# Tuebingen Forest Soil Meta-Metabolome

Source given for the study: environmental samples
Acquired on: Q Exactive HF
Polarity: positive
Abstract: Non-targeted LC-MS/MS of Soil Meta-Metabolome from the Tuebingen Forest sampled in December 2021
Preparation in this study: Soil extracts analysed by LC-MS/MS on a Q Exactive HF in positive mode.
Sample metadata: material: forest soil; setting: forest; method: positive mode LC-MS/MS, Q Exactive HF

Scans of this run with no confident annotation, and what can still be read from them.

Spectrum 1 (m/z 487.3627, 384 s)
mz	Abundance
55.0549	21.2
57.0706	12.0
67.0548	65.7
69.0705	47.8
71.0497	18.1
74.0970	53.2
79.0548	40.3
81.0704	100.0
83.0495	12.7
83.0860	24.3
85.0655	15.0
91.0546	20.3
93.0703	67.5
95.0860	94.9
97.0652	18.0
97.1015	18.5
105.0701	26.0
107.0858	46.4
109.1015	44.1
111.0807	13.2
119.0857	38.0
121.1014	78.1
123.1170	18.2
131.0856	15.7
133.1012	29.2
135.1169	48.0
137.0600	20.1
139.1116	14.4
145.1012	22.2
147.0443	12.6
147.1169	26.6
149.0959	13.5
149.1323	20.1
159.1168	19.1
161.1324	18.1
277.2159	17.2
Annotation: Low-mass fragments fit 161.1324 C12H17+, 149.1323 C11H17+, 149.0959 C10H13O+, 139.1116 C9H15O+, 137.0600 C8H9O2+, 119.0857 C9H11+, 111.0807 C7H11O+, 109.1015 C8H13+, 107.0858 C8H11+, 105.0701 C8H9+, 97.1015 C7H13+, 97.0652 C6H9O+, 95.0860 C7H11+, 93.0703 C7H9+, 91.0546 C7H7+, 83.0860 C6H11+, 83.0495 C5H7O+, 81.0704 C6H9+. No formula scored well. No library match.

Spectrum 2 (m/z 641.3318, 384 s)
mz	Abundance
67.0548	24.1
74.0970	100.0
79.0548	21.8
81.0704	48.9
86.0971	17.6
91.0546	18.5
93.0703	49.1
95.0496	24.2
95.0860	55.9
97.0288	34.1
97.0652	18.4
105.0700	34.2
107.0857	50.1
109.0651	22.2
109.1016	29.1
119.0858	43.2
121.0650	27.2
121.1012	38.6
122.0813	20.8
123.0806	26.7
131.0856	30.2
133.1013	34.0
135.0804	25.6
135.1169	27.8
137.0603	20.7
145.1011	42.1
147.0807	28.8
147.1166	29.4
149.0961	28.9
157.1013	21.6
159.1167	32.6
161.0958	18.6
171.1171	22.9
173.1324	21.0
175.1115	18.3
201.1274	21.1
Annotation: Low-mass fragments fit 173.1324 C13H17+, 171.1171 C13H15+, 161.0958 C11H13O+, 157.1013 C12H13+, 149.0961 C10H13O+, 137.0603 C8H9O2+, 135.0804 C9H11O+, 123.0806 C8H11O+, 122.0813 C4H12NO3+, 121.0650 C8H9O+, 119.0858 C9H11+, 109.1016 C8H13+, 109.0651 C7H9O+, 107.0857 C8H11+, 105.0700 C8H9+, 97.0652 C6H9O+, 97.0288 C5H5O2+, 95.0860 C7H11+, 95.0496 C6H7O+, 93.0703 C7H9+, 91.0546 C7H7+, 81.0704 C6H9+, 79.0548 C6H7+. No formula scored well. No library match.

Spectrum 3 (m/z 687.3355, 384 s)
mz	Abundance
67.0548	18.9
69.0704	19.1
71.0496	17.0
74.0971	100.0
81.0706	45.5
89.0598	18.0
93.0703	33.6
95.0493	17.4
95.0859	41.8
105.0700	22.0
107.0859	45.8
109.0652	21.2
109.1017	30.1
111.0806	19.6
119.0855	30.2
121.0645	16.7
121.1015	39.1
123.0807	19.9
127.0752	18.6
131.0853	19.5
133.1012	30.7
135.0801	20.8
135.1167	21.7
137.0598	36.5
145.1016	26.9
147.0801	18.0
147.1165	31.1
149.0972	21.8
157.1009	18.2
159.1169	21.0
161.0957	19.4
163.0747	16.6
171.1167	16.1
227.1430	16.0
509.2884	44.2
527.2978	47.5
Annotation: Low-mass fragments fit 171.1167 C13H15+, 157.1009 C12H13+, 147.0801 C10H11O+, 137.0598 C8H9O2+, 135.0801 C9H11O+, 127.0752 C7H11O2+, 123.0807 C8H11O+, 121.0645 C8H9O+, 119.0855 C9H11+, 111.0806 C7H11O+, 109.1017 C8H13+, 109.0652 C7H9O+, 107.0859 C8H11+, 105.0700 C8H9+, 95.0859 C7H11+, 95.0493 C6H7O+, 93.0703 C7H9+, 89.0598 C4H9O2+, 71.0496 C4H7O+, 69.0704 C5H9+. No formula scored well. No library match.
